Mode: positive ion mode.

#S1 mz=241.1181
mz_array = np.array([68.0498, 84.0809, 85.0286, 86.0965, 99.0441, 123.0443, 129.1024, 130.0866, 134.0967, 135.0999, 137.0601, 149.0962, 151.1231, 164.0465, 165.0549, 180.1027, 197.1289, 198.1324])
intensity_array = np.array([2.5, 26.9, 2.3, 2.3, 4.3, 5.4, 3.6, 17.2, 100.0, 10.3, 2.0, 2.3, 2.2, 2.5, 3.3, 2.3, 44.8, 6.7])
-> Ion C11H17N2O4+, likely [M+H]+ of C11H16N2O4; structure open. Likely class: Carboxylic acids and derivatives. Confidence 0.89. Observed at 1.8 min.
Ranked candidates for C11H16N2O4 [M+H]+: NC(CCCCn1cccc1C(=O)O)C(=O)O (in silico) (0.12); something else (0.88)
Assigned peaks: 84.0809 C5H10N+ loss of C6H7NO4; 99.0441 C5H7O2+ loss of C6H10N2O2; 123.0443 C7H7O2+ loss of C4H10N2O2; 130.0866 C6H12NO2+ loss of C5H5NO2; 134.0967 C9H12N+ loss of C2H5NO4; 197.1289 C10H17N2O2+ loss of CO2

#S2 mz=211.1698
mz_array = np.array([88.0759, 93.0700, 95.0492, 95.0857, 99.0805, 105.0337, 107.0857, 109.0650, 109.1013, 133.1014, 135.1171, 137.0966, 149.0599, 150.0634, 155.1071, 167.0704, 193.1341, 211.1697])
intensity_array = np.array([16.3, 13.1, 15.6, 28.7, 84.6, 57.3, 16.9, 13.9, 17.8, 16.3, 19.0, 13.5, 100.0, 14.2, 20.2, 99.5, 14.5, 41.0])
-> Losses from the precursor: C4H8 to 155.1071. By mass alone: 155.1071 C9H15O2+, 137.0966 C9H13O+, 135.1171 C10H15+, 109.1013 C8H13+, 109.0650 C7H9O+, 107.0857 C8H11+, 99.0805 C6H11O+, 95.0857 C7H11+, 95.0492 C6H7O+, 93.0700 C7H9+. Observed at 1.9 min.

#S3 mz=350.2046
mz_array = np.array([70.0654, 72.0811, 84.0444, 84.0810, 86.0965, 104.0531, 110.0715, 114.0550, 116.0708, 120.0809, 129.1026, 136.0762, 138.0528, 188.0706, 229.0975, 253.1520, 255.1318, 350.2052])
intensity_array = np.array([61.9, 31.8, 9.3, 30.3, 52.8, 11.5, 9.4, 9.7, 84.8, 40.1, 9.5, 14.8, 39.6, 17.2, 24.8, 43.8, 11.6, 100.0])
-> Ion C16H29N3NaO4+, likely [M+Na]+ of C16H29N3O4; structure open. Confidence 0.87. Observed at 2.0 min.
Assigned peaks: 70.0654 C4H8N+; 72.0811 C4H10N+; 84.0444 C4H6NO+; 84.0810 C5H10N+; 86.0965 C5H12N+; 110.0715 C5H8N3+; 114.0550 C5H8NO2+; 116.0708 C5H10NO2+; 120.0809 C8H10N+; 129.1026 C6H13N2O+; 136.0762 C8H10NO+; 138.0528 C5H9NNaO2+; 188.0706 C11H10NO2+ loss of C5H19N2NaO2; 253.1520 C11H22N2NaO3+ loss of C5H7NO; 255.1318 C10H20N2NaO4+ loss of C6H9N; 350.2052 precursor

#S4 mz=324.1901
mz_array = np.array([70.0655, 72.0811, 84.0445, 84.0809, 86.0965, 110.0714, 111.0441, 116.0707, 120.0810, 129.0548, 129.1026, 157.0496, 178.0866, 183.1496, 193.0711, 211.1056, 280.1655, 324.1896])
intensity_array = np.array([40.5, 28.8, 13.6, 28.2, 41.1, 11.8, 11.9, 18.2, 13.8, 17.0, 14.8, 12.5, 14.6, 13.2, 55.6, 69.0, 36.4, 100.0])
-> Ion C14H27N3NaO4+, likely [M+Na]+ of C14H27N3O4; structure open. This ion alone may not settle the call. Confidence 0.83. Observed at 2.1 min.
Assigned peaks: 70.0655 C4H8N+; 72.0811 C4H10N+; 84.0445 C4H6NO+; 84.0809 C5H10N+; 86.0965 C5H12N+; 110.0714 C5H8N3+; 111.0441 C6H7O2+; 116.0707 C5H10NO2+; 120.0810 C8H10N+; 129.0548 C6H9O3+ loss of C8H18N3NaO; 129.1026 C6H13N2O+ loss of C8H14NNaO3; 157.0496 C7H9O4+ loss of C7H18N3Na; 178.0866 C10H12NO2+ loss of C4H15N2NaO2; 183.1496 C10H19N2O+ loss of C4H8NNaO3; 211.1056 C8H16N2NaO3+ loss of C6H11NO; 324.1896 precursor

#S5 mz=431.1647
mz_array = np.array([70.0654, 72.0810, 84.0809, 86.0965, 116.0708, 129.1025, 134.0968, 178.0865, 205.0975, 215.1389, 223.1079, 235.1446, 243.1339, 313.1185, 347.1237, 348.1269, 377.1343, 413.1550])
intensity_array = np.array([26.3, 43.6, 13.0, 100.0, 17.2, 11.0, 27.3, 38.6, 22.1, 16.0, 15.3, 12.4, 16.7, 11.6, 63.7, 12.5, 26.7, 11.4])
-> Losses from the precursor: H2O to 413.1550, 3 H2O to 377.1343. By mass alone: 134.0968 C9H12N+, 129.1025 C6H13N2O+, 116.0708 C5H10NO2+, 86.0965 C5H12N+, 84.0809 C5H10N+, 72.0810 C4H10N+, 70.0654 C4H8N+. Candidate ion formulas, none certain: C18H27N2O10+, score 0.40. Observed at 2.1 min.

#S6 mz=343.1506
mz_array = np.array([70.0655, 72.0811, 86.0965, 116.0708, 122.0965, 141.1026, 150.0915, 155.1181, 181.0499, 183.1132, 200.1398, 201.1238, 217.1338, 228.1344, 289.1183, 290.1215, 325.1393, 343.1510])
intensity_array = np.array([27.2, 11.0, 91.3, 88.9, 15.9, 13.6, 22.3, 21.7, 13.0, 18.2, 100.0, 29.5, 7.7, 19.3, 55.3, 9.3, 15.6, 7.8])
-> Losses from the precursor: H2O to 325.1393, 3 H2O to 289.1183. By mass alone: 155.1181 C8H15N2O+, 150.0915 C9H12NO+, 141.1026 C7H13N2O+, 122.0965 C8H12N+, 116.0708 C5H10NO2+, 86.0965 C5H12N+, 72.0811 C4H10N+, 70.0655 C4H8N+. Observed at 1.9 min.

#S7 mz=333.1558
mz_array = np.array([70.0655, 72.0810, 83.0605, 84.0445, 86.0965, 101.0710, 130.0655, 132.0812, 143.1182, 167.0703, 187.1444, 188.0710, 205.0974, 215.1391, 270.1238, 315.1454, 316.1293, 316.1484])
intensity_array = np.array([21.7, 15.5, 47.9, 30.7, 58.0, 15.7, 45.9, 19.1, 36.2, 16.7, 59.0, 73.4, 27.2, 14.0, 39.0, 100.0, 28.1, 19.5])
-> [M+H]+ of C16H20N4O4; a weak lead is Glutaminyl-tryptophan, NC(=O)CCC(N)C(=O)NC(Cc1c[nH]c2ccccc12)C(=O)O or something close to it. Likely class: Carboxylic acids and derivatives. Confidence 0.59. Observed at 1.9 min.
Ranked candidates for C16H20N4O4 [M+H]+: Glutaminyl-tryptophan, NC(=O)CCC(N)C(=O)NC(Cc1c[nH]c2ccccc12)C(=O)O (0.59); something else (0.41)
Assigned peaks: 70.0655 C4H8N+; 72.0810 C4H10N+; 83.0605 C4H7N2+; 84.0445 C4H6NO+; 86.0965 C5H12N+; 101.0710 C4H9N2O+; 130.0655 C9H8N+; 132.0812 C9H10N+; 143.1182 C7H15N2O+ loss of C9H6N2O3; 167.0703 C9H11O3+ loss of C7H10N4O; 188.0710 C11H10NO2+ loss of C5H11N3O2; 205.0974 C11H13N2O2+ loss of C5H8N2O2; 270.1238 C15H16N3O2+ loss of CH5NO2; 315.1454 C16H19N4O3+ loss of H2O; 316.1293 C16H18N3O4+ loss of NH3

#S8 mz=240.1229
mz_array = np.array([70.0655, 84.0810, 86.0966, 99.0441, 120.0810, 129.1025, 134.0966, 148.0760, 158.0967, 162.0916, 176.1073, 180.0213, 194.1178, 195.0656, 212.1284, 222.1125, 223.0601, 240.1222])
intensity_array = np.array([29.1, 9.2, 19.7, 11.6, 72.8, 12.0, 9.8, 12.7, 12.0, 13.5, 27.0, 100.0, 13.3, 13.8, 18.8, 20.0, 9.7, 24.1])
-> Best ion formula, uncertain: C12H18NO4+. Confidence 0.83. Observed at 2.0 min.
Assigned peaks: 70.0655 C4H8N+ loss of C8H10O4; 84.0810 C5H10N+ loss of C7H8O4; 86.0966 C5H12N+ loss of C7H6O4; 99.0441 C5H7O2+ loss of C7H11NO2; 120.0810 C8H10N+ loss of C4H8O4; 134.0966 C9H12N+ loss of C3H6O4; 148.0760 C9H10NO+ loss of C3H8O3; 158.0967 C11H12N+ loss of CH6O4; 162.0916 C10H12NO+ loss of C2H6O3; 176.1073 C11H14NO+ loss of CH2O2 + H2O; 194.1178 C11H16NO2+ loss of CH2O2; 195.0656 C10H11O4+ loss of C2H7N; 212.1284 C11H18NO3+ loss of CO; 222.1125 C12H16NO3+ loss of H2O; 240.1222 precursor

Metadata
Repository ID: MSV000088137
